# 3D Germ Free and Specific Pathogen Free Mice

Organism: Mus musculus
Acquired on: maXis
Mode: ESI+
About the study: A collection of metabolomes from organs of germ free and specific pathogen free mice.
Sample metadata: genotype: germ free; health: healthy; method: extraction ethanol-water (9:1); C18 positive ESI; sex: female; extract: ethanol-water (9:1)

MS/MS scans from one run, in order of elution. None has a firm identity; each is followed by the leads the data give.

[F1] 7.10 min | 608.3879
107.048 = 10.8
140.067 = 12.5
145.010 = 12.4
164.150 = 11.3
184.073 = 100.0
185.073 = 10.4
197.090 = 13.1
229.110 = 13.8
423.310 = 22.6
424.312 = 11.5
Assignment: A weak lead: PC 22:1;O, C30H58NO9P, [M+H]+. A better scan would help confirm this. Confidence 0.65.
Peak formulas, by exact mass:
- 229.110 C14H15NO2+•
- 423.310 C25H43O5+
- 424.312 C25H45O3P+•

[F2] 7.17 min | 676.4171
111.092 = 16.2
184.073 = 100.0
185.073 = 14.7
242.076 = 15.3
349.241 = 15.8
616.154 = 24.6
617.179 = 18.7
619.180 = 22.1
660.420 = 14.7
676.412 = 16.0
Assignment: Best ion formula, uncertain: C34H63NO10P+. A better scan would help confirm this.

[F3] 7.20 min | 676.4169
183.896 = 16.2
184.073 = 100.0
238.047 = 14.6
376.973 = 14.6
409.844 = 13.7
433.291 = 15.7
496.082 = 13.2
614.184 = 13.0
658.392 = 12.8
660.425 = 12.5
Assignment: Best ion formula, uncertain: C34H63NO10P+. A better scan would help confirm this.

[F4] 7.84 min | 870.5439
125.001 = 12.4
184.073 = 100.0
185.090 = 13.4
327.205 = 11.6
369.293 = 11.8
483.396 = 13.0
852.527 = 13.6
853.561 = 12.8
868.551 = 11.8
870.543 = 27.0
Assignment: Best ion formula, uncertain: C46H81NO12P+. A better scan would help confirm this. Confidence 0.82.
Peak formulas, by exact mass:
- 327.205 C17H29NO5+•
- 483.396 C29H56O3P+
- 870.543 C46H81NO12P+ precursor

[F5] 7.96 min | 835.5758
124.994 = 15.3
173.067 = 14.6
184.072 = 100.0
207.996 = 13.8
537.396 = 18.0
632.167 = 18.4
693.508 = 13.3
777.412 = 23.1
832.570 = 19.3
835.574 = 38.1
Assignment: Best ion formula, uncertain: C43H84N2O11P+. A better scan would help confirm this. Confidence 0.70.
Peak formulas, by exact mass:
- 537.396 C31H56NO4P+•
- 693.508 C37H74O9P+
- 835.574 C43H84N2O11P+ precursor

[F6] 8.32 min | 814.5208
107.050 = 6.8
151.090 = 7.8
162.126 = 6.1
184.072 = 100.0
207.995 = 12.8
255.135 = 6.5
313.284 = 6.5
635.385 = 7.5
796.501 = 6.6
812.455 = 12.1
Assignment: Best ion formula, uncertain: C43H77NO11P+. Confidence 0.64.
Peak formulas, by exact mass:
- 107.050 C7H7O+
- 255.135 C10H24O5P+

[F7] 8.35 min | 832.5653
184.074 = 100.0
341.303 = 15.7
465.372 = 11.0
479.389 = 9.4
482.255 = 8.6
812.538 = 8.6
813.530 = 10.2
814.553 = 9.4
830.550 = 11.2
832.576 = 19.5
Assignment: Ion C44H83NO11P+, likely [M+H]+ of C44H82NO11P; structure open. A better scan would help confirm this. Confidence 0.75.
Peak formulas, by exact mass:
- 341.303 C21H41O3+
- 465.372 C25H54O5P+
- 832.576 C44H83NO11P+ precursor
Chance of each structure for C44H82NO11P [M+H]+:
- p-isopgf2-pc, CCCCCCCCCCCCCCCC(=O)OCC(COP(=O)([O-])OCC[N+](C)(C)C)OC(=O)CCCC=CCC1C(O)CC(O)C1C=CC(O)CCCCC, p=15%
- something else, p=85%

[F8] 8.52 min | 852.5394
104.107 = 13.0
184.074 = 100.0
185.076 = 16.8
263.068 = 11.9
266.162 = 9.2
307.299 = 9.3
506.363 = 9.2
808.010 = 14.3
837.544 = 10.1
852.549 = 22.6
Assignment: Best ion formula, uncertain: C46H79NO11P+. Confidence 0.74.
Peak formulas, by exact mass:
- 104.107 C5H14NO+
- 263.068 C10H16O6P+
- 307.299 C21H39O+

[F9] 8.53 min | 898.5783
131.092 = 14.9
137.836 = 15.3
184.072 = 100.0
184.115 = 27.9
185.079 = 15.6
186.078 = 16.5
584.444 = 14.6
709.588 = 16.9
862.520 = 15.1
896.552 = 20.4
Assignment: Best ion formula, uncertain: C48H85NO12P+.

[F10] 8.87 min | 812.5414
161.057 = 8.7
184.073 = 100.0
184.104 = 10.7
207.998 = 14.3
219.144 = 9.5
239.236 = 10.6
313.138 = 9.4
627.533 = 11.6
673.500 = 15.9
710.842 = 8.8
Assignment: Probably PS 38:4, C44H78NO10P, as [M+H]+. Confidence 0.75.
Peak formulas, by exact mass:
- 239.236 C16H31O+
- 627.533 C41H71O4+

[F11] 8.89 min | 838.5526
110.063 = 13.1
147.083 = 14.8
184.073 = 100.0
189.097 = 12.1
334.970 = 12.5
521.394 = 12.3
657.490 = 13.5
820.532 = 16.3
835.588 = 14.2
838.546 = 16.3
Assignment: A weak lead: PC 38:6;O2, C46H80NO10P, [M+H]+. A better scan would help confirm this. Confidence 0.67.
Peak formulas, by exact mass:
- 521.394 C28H58O6P+

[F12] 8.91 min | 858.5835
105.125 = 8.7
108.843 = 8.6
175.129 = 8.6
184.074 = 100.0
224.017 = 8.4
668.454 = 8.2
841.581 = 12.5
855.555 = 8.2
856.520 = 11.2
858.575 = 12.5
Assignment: Best ion formula, uncertain: C46H85NO11P+. Confidence 0.85.
Peak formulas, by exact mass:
- 224.017 C2H11NO9P+
- 668.454 C33H67NO10P+
- 841.581 C46H84NO10P+•

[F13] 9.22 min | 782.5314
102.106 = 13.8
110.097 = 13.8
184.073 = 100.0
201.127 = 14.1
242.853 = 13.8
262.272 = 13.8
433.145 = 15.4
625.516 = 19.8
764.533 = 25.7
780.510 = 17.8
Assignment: Best ion formula, uncertain: C43H77NO9P+.

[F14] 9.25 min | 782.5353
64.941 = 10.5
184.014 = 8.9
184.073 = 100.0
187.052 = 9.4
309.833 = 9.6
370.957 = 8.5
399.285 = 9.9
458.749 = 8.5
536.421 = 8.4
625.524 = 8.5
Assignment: Best ion formula, uncertain: C43H77NO9P+.
Peak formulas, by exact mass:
- 187.052 C8H12O3P+
- 399.285 C19H44O6P+
- 536.421 C32H59NO3P+

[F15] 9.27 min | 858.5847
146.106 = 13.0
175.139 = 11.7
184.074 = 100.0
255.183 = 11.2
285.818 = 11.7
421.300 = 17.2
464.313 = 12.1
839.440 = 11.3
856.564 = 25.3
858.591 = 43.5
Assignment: Best ion formula, uncertain: C46H85NO11P+. Confidence 0.82.

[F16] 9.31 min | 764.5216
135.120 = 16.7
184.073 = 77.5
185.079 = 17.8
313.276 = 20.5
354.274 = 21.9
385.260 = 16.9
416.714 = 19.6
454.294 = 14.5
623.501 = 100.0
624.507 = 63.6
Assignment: Ion formula C43H75NO8P+; adduct and structure open.

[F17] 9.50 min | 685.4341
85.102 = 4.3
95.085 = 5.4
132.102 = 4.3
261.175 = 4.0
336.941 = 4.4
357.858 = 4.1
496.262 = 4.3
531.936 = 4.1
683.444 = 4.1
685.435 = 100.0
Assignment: Ion formula C42H63NaO4P+; adduct and structure open. Another ion of the same compound would help confirm this.

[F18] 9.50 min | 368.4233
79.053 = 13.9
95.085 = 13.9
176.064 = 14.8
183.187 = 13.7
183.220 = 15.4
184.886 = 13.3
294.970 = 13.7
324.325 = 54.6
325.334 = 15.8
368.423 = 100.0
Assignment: Best ion formula, uncertain: C25H54N+. A better scan would help confirm this. Some main peaks are unassigned, so the spectrum may be mixed.

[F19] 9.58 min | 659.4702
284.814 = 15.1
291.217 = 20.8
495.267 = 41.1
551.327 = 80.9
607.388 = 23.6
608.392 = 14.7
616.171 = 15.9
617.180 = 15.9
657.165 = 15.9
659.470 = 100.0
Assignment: Best ion formula, uncertain: C34H68NaO10+. Another ion of the same compound would help confirm this. Some main peaks are unassigned, so the spectrum may be mixed.

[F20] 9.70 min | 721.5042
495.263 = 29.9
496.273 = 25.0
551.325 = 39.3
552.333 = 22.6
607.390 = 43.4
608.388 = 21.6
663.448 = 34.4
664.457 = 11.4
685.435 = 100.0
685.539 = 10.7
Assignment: Best ion formula, uncertain: C44H70N2O4P+. Another ion of the same compound would help confirm this.

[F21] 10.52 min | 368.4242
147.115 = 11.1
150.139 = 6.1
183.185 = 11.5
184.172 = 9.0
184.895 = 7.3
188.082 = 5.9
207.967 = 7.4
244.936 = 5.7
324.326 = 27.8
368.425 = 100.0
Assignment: Best ion formula, uncertain: C25H54N+. A better scan would help confirm this.

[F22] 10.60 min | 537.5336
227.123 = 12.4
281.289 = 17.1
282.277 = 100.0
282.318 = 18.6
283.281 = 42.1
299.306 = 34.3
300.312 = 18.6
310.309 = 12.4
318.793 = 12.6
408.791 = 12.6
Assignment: Best ion formula, uncertain: C34H69N2O2+.

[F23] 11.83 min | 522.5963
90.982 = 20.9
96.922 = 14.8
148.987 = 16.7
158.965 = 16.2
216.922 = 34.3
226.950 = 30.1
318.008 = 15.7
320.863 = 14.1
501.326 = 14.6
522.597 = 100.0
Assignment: Best ion formula, uncertain: C36H76N+. Some main peaks are unassigned, so the spectrum may be mixed.

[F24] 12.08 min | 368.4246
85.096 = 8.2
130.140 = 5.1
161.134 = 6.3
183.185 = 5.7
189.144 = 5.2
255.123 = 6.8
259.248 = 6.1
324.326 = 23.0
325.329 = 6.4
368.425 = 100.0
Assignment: Best ion formula, uncertain: C25H54N+.

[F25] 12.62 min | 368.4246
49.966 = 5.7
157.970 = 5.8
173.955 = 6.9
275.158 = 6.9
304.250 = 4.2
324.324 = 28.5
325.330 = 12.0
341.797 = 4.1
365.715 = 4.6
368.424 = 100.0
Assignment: Best ion formula, uncertain: C25H54N+. A better scan would help confirm this.

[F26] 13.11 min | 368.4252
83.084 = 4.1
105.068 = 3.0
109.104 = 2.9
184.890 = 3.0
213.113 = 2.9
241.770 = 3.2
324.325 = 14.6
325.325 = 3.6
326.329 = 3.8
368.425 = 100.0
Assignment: Best ion formula, uncertain: C25H54N+. A better scan would help confirm this.

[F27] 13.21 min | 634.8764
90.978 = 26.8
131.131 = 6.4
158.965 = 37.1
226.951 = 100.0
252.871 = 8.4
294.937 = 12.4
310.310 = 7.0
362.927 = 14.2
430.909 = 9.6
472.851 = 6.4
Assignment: Likely inorganic or metal-containing ion. Confidence 0.65.
